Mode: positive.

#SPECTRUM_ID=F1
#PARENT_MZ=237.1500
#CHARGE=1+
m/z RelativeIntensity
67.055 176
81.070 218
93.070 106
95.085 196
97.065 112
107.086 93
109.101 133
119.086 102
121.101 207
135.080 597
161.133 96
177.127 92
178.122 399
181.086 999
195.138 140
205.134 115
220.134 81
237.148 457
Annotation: Fragments with one fitting formula: 161.133 C12H17+, 135.080 C9H11O+, 121.101 C9H13+, 119.086 C9H11+, 109.101 C8H13+, 107.086 C8H11+, 97.065 C6H9O+, 95.085 C7H11+, 93.070 C7H9+, 81.070 C6H9+, 67.055 C5H7+. No formula scored well. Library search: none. It comes off at 281 s.

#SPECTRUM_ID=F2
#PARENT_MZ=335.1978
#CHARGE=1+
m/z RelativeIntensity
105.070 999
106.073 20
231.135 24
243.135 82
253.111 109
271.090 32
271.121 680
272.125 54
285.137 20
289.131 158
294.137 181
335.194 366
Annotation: Ion C19H23N6+, likely [M+H]+ of C19H22N6; structure open. This scan alone may not settle the call. (p = 0.91). It comes off at 281 s.
Peak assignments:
- 105.070: C8H9+
- 243.135: C12H15N6+
- 289.131: C17H15N5+•
- 335.194: C19H23N6+ (precursor)
Ranked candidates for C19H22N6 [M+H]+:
- 2-N,4-N-bis(2-phenylethyl)-1,3,5-triazine-2,4,6-triamine, Nc1nc(NCCc2ccccc2)nc(NCCc2ccccc2)n1: 5%
- Cc1ccccc1CNc1nc(N)nc(NCc2ccccc2C)n1 (in silico): 4%
- Cc1ccc(CNc2nc(N)nc(NCc3ccc(C)cc3)n2)cc1 (in silico): 3%
- not listed: 88%

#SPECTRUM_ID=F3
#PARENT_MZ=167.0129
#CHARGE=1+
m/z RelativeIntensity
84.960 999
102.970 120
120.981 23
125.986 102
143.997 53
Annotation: Reads as inorganic or metal-containing ion. (p = 0.80). It comes off at 282 s.

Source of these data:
Organism or sample type: Mus musculus
Acquired on: Q Exactive
Study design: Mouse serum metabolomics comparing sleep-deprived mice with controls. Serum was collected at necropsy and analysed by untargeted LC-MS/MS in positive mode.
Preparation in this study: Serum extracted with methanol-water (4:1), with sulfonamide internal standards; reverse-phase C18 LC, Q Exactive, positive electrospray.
This injection: material: serum; treatment: sleep deprivation; extract: methanol-water (4:1); strain: C57BL/6N; method: C18 reverse phase, positive mode, Q Exactive
Data set: ONR Primary - plasma
Tags: sleep, GNPS, plasma, metabolomics
